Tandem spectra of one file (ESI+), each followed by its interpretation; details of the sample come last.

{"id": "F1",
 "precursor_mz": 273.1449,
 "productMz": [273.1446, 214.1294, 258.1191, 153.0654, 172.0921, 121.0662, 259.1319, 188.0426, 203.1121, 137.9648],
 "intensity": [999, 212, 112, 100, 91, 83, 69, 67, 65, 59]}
Tentative formulas, best first: C12H21N2O5+ 0.08. Eluted at 32 s.

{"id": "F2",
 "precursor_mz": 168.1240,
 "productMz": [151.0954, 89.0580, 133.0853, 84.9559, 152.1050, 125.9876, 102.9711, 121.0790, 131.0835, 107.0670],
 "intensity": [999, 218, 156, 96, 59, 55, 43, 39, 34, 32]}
Tentatively Triethylene glycol, OCCOCCOCCO (C6H14O4, [M+NH4]+). A better scan would help confirm this. Eluted at 45 s.
Fragment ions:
- 151.0954: C6H15O4+ (NH3 lost)
- 133.0853: C6H13O3+ (H2O + NH3 lost)
Candidates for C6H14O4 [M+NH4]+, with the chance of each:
- Triethylene glycol, OCCOCCOCCO: 62%
- other: 38%

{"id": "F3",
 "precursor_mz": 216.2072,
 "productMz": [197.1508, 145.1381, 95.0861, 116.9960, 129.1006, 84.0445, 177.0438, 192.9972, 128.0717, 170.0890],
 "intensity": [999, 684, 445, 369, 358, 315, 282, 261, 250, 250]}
Unknown. Eluted at 64 s.

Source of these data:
Source: Homo sapiens
Acquired on: maXis
Preparation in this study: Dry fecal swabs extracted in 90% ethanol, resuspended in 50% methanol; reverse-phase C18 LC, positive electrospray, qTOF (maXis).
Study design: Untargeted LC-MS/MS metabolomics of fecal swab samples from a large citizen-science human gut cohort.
Material: feces
Extract: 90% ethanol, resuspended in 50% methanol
Dataset: AmericanGut3K dataset
